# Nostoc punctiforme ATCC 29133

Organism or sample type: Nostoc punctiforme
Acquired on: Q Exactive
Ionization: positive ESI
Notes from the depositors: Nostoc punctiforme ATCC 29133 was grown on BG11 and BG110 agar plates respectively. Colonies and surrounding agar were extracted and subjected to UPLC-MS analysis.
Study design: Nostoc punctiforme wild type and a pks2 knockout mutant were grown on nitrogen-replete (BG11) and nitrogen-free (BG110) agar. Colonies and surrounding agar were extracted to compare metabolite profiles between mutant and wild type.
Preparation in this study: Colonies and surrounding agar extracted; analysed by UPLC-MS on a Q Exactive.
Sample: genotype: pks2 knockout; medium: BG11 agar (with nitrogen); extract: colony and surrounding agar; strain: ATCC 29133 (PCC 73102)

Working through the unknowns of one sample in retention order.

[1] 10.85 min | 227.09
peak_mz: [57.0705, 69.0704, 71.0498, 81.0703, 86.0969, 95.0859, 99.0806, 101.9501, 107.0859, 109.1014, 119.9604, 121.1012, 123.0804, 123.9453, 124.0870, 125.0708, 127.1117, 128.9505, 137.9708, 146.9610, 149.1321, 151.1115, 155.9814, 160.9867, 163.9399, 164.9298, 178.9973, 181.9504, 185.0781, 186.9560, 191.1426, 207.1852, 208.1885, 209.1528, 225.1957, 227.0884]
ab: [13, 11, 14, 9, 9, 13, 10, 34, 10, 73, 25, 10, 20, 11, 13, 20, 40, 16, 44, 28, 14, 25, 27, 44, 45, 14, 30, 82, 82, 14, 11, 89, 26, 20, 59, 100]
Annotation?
By mass alone: 127.1117 C8H15O+, 125.0708 C6H9N2O+, 124.0870 C6H10N3+, 123.0804 C8H11O+, 121.1012 C9H13+, 109.1014 C8H13+, 107.0859 C8H11+, 99.0806 C6H11O+, 95.0859 C7H11+, 81.0703 C6H9+, 71.0498 C4H7O+, 69.0704 C5H9+, 57.0705 C4H9+.

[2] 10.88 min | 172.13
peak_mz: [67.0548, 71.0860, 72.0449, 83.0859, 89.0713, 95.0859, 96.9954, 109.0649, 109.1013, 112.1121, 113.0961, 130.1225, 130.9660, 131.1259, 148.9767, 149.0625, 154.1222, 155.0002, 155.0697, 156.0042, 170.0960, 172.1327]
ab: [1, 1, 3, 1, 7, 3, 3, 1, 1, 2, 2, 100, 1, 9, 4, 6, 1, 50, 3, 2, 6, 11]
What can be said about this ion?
By mass alone: 130.1225 C7H16NO+.

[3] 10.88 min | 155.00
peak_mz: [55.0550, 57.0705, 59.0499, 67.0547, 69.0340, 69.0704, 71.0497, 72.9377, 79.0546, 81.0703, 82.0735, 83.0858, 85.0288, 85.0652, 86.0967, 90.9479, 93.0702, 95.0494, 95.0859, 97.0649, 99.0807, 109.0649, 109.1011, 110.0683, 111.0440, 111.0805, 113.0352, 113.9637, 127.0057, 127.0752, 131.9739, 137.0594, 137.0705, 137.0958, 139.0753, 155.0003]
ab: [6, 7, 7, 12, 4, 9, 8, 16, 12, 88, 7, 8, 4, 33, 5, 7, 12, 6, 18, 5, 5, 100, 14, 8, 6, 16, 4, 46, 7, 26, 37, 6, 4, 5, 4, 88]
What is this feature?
No confident match or formula.

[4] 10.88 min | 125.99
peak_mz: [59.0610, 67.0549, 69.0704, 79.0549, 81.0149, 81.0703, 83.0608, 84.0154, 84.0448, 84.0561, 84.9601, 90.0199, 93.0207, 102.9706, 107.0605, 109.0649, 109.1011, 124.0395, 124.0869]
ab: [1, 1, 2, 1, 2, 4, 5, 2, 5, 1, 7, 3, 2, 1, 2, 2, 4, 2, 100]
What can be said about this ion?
Unknown.

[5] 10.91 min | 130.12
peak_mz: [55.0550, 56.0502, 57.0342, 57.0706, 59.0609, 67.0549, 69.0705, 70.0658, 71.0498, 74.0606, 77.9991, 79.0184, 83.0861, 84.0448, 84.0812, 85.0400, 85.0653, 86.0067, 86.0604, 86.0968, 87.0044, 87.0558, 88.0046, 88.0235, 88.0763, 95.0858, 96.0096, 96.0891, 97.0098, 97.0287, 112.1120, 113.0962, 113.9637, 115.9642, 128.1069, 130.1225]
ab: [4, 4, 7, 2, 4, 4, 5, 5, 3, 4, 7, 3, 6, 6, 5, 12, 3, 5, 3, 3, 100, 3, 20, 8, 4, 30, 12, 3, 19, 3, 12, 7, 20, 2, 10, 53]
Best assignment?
By mass alone: 84.0812 C5H10N+.

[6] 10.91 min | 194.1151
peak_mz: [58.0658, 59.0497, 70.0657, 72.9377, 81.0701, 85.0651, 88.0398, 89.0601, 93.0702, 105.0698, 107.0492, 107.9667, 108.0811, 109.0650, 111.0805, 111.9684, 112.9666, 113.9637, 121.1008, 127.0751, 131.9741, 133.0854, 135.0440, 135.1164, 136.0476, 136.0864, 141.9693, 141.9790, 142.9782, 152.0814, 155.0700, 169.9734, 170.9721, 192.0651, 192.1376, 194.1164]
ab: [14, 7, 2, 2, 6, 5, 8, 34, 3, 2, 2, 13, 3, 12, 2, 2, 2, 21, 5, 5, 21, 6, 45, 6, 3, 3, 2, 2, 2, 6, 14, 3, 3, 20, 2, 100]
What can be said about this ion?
By mass alone: 111.0805 C7H11O+, 89.0601 C4H9O2+, 88.0398 C3H6NO2+, 85.0651 C5H9O+, 81.0701 C6H9+, 59.0497 C3H7O+, 58.0658 C3H8N+. Possible markers: 89.0601 (polyethylene glycol unit).

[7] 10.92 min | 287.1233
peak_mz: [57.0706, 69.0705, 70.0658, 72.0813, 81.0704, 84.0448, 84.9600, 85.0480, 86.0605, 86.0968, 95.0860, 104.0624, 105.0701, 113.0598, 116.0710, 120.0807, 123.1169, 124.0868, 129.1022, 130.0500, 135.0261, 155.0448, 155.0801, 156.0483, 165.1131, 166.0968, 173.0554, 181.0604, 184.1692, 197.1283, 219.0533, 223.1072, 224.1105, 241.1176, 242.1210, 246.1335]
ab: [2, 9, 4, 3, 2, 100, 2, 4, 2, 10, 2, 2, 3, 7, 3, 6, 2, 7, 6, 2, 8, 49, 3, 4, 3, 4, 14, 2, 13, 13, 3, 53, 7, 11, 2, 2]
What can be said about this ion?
By mass alone: 129.1022 C6H13N2O+, 124.0868 C6H10N3+, 120.0807 C8H10N+, 113.0598 C6H9O2+, 86.0968 C5H12N+, 84.0448 C4H6NO+, 69.0705 C5H9+. Possible markers: 84.0448 (glutamate or glutamine fragment).

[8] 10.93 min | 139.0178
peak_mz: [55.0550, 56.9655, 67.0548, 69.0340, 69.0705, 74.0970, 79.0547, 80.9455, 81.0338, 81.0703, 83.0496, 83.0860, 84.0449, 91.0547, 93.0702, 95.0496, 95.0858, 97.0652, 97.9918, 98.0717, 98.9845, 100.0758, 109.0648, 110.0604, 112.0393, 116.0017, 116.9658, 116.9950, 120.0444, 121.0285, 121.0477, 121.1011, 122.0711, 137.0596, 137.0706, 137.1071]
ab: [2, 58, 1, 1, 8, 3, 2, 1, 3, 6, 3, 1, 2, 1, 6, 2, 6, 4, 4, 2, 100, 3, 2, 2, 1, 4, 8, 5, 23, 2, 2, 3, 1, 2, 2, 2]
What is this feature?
Not annotated.

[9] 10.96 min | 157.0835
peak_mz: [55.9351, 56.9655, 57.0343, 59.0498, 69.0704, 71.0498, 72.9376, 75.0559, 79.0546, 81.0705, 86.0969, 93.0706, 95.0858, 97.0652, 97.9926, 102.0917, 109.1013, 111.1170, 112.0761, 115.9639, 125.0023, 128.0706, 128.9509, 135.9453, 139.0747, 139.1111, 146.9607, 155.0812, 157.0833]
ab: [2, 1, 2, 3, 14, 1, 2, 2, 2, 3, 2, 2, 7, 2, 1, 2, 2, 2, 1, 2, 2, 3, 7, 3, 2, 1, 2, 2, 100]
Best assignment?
By mass alone: 128.0706 C6H10NO2+, 112.0761 C6H10NO+, 59.0498 C3H7O+.

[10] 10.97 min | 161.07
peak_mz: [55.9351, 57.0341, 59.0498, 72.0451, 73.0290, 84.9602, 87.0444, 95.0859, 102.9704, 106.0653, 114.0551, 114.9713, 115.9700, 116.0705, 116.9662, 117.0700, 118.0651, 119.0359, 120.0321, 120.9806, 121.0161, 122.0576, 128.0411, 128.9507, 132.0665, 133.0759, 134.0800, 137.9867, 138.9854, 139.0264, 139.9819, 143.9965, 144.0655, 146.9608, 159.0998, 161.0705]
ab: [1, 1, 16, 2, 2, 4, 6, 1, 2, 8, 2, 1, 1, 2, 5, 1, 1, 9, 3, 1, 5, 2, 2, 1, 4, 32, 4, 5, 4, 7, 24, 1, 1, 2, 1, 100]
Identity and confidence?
By mass alone: 133.0759 C8H9N2+, 119.0359 C5H3N4+, 114.0551 C5H8NO2+, 106.0653 C7H8N+, 87.0444 C4H7O2+, 72.0451 C3H6NO+, 59.0498 C3H7O+.

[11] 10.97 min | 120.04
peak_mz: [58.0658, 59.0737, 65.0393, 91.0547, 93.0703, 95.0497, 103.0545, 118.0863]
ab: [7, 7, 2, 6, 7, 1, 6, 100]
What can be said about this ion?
No annotation.

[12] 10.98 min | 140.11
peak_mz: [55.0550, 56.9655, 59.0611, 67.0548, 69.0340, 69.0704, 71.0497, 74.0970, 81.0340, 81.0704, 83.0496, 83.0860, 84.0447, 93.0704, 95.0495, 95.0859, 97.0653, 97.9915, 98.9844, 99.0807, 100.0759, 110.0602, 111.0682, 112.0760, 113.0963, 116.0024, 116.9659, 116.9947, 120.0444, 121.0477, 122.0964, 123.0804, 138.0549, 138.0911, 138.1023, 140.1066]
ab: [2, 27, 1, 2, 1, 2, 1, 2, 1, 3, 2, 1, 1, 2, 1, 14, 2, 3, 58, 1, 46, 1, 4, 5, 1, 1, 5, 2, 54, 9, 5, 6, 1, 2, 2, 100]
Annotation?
No confident match or formula.

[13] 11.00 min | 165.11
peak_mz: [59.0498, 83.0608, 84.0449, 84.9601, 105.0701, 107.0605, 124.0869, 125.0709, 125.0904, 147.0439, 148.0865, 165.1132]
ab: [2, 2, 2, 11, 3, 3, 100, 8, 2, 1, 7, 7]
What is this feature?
No annotation.

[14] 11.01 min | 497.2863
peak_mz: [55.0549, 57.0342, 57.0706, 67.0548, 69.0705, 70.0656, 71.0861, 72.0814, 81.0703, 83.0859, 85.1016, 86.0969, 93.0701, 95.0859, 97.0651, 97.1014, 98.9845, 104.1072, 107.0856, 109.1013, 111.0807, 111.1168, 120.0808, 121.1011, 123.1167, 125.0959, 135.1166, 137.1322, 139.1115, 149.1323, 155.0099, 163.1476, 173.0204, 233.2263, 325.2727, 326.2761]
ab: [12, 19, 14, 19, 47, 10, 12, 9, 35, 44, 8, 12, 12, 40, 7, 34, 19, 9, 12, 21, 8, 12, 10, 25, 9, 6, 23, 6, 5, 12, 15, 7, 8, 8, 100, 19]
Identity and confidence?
By mass alone: 123.1167 C9H15+, 121.1011 C9H13+, 120.0808 C8H10N+, 111.1168 C8H15+, 111.0807 C7H11O+, 109.1013 C8H13+, 107.0856 C8H11+, 104.1072 C5H14NO+, 97.1014 C7H13+, 97.0651 C6H9O+, 95.0859 C7H11+, 93.0701 C7H9+, 86.0969 C5H12N+, 85.1016 C6H13+, 83.0859 C6H11+, 81.0703 C6H9+, 72.0814 C4H10N+, 71.0861 C5H11+, 70.0656 C4H8N+, 69.0705 C5H9+, 67.0548 C5H7+.

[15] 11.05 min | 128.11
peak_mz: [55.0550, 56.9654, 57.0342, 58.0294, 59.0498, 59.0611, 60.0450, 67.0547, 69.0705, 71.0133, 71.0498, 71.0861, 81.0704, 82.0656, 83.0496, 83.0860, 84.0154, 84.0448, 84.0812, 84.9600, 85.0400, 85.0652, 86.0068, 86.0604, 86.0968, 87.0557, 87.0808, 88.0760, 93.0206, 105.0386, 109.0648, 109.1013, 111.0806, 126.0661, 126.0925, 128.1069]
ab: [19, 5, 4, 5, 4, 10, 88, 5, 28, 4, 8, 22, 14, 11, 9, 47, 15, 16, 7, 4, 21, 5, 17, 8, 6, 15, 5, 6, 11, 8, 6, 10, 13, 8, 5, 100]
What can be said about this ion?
Not annotated.
